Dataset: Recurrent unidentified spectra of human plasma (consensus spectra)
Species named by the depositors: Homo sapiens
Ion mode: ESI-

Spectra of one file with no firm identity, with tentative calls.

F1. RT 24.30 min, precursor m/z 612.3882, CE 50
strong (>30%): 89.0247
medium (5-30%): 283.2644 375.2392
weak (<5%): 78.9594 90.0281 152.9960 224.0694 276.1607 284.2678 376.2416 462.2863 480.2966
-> Formula candidates: C29H59NO10P- (score 0.88, explains 88%). Assuming C29H59NO10P-: peaks explained: 375.2392 C19H35O7-, 283.2644 C18H35O2-, 89.0247 C3H5O3-. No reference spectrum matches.

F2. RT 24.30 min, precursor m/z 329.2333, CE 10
strong (>30%): 329.2323 [C18H33O5- (precursor)]
weak (<5%): 225.2221 [C15H29O-] 267.2323 [C17H31O2- (loss of CH2O3)] 283.2639 285.2581
-> A weak lead: FA 18:1;O3, C18H34O5, [M-H]-. (p = 0.62)

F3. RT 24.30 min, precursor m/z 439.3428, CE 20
strong (>30%): 439.3422 [C26H47O5- (precursor)]
weak (<5%): 421.3317 [C26H45O4- (loss of H2O)] 422.3353
-> Tentative composition C26H47O5-. A better scan would help confirm this. (p = 0.83)

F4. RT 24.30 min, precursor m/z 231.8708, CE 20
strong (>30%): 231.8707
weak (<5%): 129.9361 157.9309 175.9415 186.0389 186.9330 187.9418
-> Likely inorganic or metal-containing ion. (p = 0.65)

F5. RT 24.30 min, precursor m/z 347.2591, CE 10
strong (>30%): 347.2588 [C22H35O3- (precursor)]
medium (5-30%): 207.1391 [C13H19O2-] 329.2484 [C22H33O2- (loss of H2O)]
weak (<5%): 96.9695 208.1422 236.1418 [C14H20O3-•] 285.2582 [C21H33- (loss of CH2O3)] 330.2517
-> Ion C22H35O3-, likely [M-H]- of C22H36O3; structure open. (p = 0.96)

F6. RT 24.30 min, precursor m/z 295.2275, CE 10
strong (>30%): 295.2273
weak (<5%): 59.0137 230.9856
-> Ion formula C18H31O3-; adduct and structure open. A better scan would help confirm this.

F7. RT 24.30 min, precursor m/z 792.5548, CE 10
strong (>30%): 792.5538 [C45H79NO8P- (precursor)]
medium (5-30%): 283.2632 [C18H35O2-] 301.2165 [C20H29O2-]
weak (<5%): 302.2197
-> A weak lead: PE 40:5, C45H80NO8P, [M-H]-. (p = 0.65)

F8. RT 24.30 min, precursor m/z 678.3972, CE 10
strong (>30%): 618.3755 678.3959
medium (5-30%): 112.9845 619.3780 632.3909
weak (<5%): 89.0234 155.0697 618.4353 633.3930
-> Precursor loses CH2O2 to 632.3909, C2H4O2 to 618.3755. No formula scored well. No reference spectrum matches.
